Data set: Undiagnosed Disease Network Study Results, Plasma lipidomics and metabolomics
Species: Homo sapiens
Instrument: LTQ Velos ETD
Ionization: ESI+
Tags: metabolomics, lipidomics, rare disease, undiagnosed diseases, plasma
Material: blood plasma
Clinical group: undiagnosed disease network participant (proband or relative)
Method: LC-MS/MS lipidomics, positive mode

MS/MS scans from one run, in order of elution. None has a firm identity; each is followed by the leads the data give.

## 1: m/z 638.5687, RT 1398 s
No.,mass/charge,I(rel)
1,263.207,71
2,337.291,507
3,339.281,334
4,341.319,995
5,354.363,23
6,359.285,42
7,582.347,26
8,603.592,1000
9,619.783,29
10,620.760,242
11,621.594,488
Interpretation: Ion formula probably C39H76NO5+. Some main peaks are unassigned, so the spectrum may be mixed.

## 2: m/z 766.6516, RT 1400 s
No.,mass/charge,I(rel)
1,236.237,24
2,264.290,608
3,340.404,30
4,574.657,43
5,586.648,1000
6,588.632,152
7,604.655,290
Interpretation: Ion formula C46H88NO7+; adduct and structure open. A better scan would help confirm this.

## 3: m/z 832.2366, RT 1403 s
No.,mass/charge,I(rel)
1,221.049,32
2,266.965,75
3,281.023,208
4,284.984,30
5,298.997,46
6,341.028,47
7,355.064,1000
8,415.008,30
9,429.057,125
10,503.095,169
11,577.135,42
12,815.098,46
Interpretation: Reads as siloxane background ion. A better scan would help confirm this. (p = 0.93)

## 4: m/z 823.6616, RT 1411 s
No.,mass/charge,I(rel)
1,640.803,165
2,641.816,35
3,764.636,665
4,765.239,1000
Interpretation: Ion formula C46H93N2NaO6P+; adduct and structure open. A better scan would help confirm this. Some main peaks are unassigned, so the spectrum may be mixed.

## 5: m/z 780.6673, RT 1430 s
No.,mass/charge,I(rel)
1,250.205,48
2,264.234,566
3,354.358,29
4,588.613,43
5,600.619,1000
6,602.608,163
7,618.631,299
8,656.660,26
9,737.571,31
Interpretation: Likely formula C47H91NO8 ([M+H-H2O]+, ion C47H90NO7+). Class: Sphingolipids. A better scan would help confirm this. (p = 0.92)

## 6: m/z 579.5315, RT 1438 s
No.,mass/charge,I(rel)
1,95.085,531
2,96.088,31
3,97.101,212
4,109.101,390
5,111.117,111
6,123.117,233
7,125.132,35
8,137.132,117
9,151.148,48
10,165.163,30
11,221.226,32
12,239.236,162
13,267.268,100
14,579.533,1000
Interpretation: Ion formula probably C37H71O4+.
Peak assignments: 579.533: C37H71O4+ (precursor); 267.268: C18H35O+; 239.236: C16H31O+; 221.226: C16H29+; 165.163: C12H21+; 151.148: C11H19+; 137.132: C10H17+; 125.132: C9H17+; 123.117: C9H15+; 111.117: C8H15+; 109.101: C8H13+; 97.101: C7H13+; 95.085: C7H11+

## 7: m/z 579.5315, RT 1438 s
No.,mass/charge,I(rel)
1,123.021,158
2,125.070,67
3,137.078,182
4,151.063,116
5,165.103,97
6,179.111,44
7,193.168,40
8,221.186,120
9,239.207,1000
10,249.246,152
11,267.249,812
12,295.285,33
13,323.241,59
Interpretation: Ion formula C37H71O4+; adduct and structure open. A better scan would help confirm this.

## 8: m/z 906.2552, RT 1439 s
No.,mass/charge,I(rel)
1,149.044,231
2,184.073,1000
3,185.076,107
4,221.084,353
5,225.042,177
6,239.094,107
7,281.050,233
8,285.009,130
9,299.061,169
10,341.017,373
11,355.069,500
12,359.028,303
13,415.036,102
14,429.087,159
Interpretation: Small ions: 149.044 C5H9O5+.

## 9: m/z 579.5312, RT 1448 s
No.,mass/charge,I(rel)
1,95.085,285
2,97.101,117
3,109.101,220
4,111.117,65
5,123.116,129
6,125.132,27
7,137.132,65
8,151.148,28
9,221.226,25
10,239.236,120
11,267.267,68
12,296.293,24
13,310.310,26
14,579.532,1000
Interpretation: Ion formula probably C37H71O4+.
Peak assignments: 579.532: C37H71O4+ (precursor); 267.267: C18H35O+; 239.236: C16H31O+; 221.226: C16H29+; 151.148: C11H19+; 137.132: C10H17+; 125.132: C9H17+; 123.116: C9H15+; 111.117: C8H15+; 109.101: C8H13+; 97.101: C7H13+; 95.085: C7H11+

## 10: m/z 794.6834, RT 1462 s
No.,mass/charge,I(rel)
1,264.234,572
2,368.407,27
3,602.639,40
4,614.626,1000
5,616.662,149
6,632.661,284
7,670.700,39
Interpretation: Ion formula C48H92NO7+; adduct and structure open. A better scan would help confirm this.

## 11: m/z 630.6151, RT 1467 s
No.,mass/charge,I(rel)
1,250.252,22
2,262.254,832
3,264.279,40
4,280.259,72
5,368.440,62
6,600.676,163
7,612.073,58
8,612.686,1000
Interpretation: Ion formula probably C42H80NO2+. Some main peaks are unassigned, so the spectrum may be mixed.

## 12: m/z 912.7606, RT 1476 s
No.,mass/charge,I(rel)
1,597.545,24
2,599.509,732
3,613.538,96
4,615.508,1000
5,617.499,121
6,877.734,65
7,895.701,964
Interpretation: Ion formula probably C57H102NO7+. A better scan would help confirm this.

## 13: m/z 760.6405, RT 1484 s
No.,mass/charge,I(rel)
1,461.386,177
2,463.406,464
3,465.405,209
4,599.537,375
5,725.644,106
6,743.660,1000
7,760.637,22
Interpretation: Ion formula C47H86NO6+; adduct and structure open. A better scan would help confirm this.

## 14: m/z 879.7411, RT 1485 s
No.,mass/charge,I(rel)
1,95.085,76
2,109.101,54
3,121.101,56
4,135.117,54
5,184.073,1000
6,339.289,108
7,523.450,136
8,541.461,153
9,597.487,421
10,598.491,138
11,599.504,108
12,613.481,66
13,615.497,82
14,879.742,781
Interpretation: Small ions: 135.117 C10H15+, 121.101 C9H13+, 109.101 C8H13+, 95.085 C7H11+.

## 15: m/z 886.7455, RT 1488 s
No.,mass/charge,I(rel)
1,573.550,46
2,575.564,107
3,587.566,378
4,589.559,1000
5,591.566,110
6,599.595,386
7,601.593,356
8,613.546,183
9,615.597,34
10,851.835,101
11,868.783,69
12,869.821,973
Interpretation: Ion formula C55H100NO7+; adduct and structure open. A better scan would help confirm this.

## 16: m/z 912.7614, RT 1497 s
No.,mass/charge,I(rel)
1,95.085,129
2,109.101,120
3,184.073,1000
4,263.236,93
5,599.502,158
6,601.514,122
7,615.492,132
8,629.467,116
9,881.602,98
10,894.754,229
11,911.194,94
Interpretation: Mass differences fit H2O to 894.754. Small ions: 109.101 C8H13+, 95.085 C7H11+.

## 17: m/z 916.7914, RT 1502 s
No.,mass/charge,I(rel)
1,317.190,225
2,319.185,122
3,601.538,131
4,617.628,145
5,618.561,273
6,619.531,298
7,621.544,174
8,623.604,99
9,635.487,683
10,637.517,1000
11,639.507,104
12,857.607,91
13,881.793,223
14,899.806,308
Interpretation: Ion formula probably C57H106NO7+.

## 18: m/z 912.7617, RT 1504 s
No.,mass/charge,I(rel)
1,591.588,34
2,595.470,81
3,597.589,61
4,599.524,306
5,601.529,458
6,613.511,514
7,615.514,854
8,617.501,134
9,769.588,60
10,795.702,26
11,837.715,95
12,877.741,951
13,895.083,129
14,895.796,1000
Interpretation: Ion formula probably C57H102NO7+. A better scan would help confirm this.

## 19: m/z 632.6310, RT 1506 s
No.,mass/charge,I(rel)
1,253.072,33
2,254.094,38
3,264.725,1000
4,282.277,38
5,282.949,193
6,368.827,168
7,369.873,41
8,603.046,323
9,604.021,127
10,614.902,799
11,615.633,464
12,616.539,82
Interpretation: Ion formula C42H82NO2+; adduct and structure open. A better scan would help confirm this. Some main peaks are unassigned, so the spectrum may be mixed.

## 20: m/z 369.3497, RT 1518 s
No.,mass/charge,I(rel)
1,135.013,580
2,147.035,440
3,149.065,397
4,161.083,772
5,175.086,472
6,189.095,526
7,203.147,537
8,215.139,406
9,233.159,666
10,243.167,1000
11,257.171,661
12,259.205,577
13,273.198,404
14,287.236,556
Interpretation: Ion formula probably C27H45+. A better scan would help confirm this. Some main peaks are unassigned, so the spectrum may be mixed.

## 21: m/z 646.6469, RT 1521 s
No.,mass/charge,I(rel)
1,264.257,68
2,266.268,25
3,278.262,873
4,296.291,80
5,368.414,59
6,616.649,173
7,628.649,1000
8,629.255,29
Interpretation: Reads as inorganic or metal-containing ion. (p = 0.80)

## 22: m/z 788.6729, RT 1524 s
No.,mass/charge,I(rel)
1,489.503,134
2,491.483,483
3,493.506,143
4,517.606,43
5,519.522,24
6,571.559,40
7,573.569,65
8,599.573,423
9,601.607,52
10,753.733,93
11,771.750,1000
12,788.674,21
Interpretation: Ion formula C49H90NO6+; adduct and structure open. A better scan would help confirm this.

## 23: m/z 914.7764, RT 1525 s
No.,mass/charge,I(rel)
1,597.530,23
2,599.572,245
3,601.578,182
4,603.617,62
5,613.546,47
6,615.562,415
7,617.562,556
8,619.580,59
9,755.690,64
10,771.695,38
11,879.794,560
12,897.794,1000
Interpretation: Ion formula probably C57H104NO7+. A better scan would help confirm this. Some main peaks are unassigned, so the spectrum may be mixed.

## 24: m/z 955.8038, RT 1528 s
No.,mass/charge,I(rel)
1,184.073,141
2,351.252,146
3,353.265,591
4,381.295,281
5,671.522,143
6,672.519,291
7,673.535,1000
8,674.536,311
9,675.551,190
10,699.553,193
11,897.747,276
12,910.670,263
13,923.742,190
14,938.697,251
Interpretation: Ion formula probably C59H107N2O7+. This ion alone may not settle the call.

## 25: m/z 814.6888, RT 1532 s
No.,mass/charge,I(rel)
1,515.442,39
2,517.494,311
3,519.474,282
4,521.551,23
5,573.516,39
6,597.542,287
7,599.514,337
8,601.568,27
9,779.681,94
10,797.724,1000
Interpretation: Ion formula C51H92NO6+; adduct and structure open. A better scan would help confirm this.

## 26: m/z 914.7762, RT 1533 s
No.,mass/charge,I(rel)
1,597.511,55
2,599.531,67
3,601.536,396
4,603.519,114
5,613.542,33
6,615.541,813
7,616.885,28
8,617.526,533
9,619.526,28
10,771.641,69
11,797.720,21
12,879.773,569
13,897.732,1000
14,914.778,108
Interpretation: Ion formula C57H104NO7+; adduct and structure open. A better scan would help confirm this.

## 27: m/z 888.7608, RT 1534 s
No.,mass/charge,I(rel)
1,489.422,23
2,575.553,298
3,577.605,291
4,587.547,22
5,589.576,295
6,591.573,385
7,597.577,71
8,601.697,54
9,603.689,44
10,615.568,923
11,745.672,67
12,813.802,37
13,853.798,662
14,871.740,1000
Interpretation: Ion formula C55H102NO7+; adduct and structure open. A better scan would help confirm this.

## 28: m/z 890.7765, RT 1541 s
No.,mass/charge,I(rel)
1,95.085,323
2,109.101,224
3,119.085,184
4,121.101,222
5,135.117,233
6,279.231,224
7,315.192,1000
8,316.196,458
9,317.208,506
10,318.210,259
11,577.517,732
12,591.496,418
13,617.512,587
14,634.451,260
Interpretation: Ion formula probably C55H104NO7+. (p = 0.80).
Peak assignments: 617.512: C39H69O5+; 591.496: C37H67O5+; 577.517: C37H69O4+; 279.231: C18H31O2+; 135.117: C10H15+; 121.101: C9H13+; 119.085: C9H11+; 109.101: C8H13+; 95.085: C7H11+

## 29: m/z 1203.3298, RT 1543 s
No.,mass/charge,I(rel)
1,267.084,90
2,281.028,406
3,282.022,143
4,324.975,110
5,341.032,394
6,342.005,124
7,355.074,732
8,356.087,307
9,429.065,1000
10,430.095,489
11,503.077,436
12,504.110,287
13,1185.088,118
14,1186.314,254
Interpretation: Reads as siloxane background ion. A better scan would help confirm this. (p = 0.93)
